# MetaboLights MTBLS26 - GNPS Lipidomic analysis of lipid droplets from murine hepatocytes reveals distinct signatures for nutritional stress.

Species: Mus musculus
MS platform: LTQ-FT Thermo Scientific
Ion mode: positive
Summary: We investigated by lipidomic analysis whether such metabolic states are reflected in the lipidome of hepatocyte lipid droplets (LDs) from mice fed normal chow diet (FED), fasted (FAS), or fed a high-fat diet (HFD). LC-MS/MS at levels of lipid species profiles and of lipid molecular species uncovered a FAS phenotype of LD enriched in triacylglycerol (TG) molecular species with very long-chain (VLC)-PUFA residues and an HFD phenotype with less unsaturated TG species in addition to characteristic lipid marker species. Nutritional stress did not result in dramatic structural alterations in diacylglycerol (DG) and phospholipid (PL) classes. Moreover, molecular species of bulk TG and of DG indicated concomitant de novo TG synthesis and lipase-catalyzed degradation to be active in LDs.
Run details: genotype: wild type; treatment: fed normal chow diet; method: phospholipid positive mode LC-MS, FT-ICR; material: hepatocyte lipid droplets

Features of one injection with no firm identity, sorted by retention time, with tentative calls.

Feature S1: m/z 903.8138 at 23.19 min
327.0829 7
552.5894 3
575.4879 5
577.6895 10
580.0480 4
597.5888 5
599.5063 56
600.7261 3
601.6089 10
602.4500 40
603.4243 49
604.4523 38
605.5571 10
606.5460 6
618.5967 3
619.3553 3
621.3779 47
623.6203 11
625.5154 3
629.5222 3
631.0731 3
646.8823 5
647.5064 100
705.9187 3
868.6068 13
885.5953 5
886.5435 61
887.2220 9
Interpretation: Ion formula probably C57H108NO6+. What was isolated is the M+1 isotope of that ion.

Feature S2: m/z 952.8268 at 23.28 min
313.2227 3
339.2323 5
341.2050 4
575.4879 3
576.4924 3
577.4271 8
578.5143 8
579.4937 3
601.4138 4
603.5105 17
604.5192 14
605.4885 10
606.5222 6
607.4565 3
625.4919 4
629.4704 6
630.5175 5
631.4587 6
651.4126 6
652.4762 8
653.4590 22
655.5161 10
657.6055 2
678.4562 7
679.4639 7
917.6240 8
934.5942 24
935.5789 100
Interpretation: Ion formula probably C61H108NO6+. What was isolated is the M+2 isotope of that ion.

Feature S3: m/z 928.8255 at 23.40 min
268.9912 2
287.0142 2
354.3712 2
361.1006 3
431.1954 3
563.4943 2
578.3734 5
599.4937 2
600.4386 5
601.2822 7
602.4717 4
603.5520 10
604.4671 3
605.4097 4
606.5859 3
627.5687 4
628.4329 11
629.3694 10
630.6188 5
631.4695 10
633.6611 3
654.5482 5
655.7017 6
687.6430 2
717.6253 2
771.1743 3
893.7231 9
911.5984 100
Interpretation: Ion formula probably C59H110NO6+. This scan alone may not settle the call. Some main peaks are unassigned, so the spectrum may be mixed.

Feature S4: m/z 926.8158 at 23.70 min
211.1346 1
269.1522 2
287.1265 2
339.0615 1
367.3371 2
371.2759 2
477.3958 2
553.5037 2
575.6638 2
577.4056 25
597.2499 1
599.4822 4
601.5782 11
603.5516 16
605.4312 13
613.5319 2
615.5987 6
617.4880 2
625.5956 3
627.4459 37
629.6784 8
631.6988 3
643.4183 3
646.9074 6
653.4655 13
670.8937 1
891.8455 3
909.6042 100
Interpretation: Ion formula probably C59H108NO6+. Some main peaks are unassigned, so the spectrum may be mixed.

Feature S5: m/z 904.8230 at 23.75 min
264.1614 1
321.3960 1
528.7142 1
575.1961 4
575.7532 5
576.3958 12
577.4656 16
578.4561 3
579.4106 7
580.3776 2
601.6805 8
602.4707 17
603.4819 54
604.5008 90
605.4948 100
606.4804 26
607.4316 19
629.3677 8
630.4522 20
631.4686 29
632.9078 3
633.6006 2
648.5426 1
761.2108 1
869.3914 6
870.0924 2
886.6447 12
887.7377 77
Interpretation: Ion formula probably C57H110NO6+. This scan alone may not settle the call. Some main peaks are unassigned, so the spectrum may be mixed.

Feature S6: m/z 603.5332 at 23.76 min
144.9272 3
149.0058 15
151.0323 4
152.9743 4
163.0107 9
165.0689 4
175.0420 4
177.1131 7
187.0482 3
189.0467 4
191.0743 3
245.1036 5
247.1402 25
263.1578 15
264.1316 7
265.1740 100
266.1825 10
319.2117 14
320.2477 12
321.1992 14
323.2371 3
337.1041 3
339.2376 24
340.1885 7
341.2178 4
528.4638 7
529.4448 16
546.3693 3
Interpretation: Ion formula probably C39H71O4+. This scan alone may not settle the call. Some main peaks are unassigned, so the spectrum may be mixed.

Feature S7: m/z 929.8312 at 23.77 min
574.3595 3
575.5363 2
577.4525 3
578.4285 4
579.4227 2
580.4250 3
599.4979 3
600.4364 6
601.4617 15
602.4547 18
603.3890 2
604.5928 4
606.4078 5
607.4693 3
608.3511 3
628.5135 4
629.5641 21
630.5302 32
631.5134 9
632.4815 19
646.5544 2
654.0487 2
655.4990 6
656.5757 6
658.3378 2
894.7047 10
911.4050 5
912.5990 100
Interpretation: Ion formula probably C59H110NO6+. What was isolated is the M+1 isotope of that ion.

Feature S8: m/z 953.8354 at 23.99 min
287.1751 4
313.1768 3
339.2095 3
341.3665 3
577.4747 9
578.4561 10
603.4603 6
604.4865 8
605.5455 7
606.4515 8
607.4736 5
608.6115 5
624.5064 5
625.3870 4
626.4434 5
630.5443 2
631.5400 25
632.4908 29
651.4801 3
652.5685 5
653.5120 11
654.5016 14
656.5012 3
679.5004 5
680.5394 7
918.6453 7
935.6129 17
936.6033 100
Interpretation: Ion formula probably C61H110NO6+. What was isolated is the M+1 isotope of that ion.

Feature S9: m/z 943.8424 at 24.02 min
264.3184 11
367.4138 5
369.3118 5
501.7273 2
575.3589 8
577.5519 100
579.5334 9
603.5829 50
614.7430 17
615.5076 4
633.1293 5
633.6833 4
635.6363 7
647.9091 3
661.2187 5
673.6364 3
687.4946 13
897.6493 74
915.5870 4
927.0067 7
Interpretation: Ion formula probably C59H111N2O6+. This ion alone may not settle the call. Confidence 0.52.
Peaks:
- 635.6363: C42H83O3+
- 603.5829: C39H75N2O2+
- 579.5334: C37H71O4+
- 577.5519: C38H73O3+

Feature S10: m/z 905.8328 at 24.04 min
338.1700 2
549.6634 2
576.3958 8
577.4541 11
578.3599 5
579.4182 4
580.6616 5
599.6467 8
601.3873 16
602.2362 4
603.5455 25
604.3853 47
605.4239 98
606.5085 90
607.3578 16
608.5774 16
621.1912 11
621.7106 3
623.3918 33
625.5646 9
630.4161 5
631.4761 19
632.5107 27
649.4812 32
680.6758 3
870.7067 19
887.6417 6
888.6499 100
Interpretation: Ion formula probably C57H110NO6+. What was isolated is the M+1 isotope of that ion.

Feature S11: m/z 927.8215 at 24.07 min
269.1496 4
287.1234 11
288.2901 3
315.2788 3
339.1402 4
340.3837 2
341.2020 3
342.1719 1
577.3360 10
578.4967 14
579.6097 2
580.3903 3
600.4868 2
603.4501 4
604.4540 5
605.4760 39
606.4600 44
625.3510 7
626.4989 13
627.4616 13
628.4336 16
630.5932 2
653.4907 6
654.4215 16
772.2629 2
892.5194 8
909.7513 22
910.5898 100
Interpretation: Ion formula probably C59H108NO6+. What was isolated is the M+1 isotope of that ion.

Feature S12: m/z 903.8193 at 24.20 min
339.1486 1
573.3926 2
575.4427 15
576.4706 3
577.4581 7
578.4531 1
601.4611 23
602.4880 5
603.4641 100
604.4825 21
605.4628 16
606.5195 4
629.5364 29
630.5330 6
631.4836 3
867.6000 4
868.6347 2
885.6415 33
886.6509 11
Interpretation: Ion formula probably C57H108NO6+. What was isolated is the M+1 isotope of that ion.

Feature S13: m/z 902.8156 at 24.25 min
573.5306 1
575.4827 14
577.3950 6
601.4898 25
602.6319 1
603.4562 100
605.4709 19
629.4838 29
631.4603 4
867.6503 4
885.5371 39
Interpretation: Ion formula probably C57H108NO6+. Some main peaks are unassigned, so the spectrum may be mixed.

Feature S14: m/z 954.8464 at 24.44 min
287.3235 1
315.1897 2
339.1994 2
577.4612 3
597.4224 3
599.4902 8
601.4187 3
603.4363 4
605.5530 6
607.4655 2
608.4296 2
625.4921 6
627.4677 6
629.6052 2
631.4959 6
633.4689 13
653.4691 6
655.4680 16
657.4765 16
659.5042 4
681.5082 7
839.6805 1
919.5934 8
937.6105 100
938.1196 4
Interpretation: Ion formula probably C61H112NO6+. Some main peaks are unassigned, so the spectrum may be mixed.

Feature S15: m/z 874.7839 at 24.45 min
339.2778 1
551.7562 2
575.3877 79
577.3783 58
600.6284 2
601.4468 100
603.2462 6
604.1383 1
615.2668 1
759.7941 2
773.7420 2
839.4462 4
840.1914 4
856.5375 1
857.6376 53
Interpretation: Ion formula probably C55H104NO6+. This scan alone may not settle the call. Some main peaks are unassigned, so the spectrum may be mixed.

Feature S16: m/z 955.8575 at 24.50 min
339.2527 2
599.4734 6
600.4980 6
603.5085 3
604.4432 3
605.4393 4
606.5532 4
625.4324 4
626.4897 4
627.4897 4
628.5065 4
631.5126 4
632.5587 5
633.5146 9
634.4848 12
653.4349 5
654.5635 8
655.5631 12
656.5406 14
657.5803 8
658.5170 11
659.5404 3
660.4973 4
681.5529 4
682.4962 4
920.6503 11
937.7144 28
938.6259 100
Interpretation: Ion formula probably C61H112NO6+. What was isolated is the M+1 isotope of that ion.

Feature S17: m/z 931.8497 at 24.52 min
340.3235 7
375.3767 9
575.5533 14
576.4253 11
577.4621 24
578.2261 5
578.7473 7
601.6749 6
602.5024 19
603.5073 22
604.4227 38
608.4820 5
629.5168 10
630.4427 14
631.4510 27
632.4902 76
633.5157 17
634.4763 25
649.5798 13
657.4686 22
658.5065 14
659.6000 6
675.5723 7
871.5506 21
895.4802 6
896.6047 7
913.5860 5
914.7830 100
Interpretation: Ion formula probably C59H112NO6+. What was isolated is the M+1 isotope of that ion.

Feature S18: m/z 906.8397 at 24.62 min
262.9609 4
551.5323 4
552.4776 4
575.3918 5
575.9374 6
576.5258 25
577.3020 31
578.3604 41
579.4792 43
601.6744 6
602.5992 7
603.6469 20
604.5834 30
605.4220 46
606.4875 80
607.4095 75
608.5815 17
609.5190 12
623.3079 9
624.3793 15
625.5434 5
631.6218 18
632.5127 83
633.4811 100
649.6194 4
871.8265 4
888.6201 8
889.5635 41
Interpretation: Ion formula probably C57H112NO6+. This scan alone may not settle the call. Some main peaks are unassigned, so the spectrum may be mixed.

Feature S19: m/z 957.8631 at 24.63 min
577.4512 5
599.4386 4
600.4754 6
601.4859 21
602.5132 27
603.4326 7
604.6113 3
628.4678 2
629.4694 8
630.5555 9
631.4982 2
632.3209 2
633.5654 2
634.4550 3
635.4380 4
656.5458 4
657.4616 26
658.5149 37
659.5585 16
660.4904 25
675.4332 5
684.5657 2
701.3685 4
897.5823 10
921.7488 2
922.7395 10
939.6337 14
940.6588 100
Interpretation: Ion formula probably C61H114NO6+. What was isolated is the M+1 isotope of that ion.
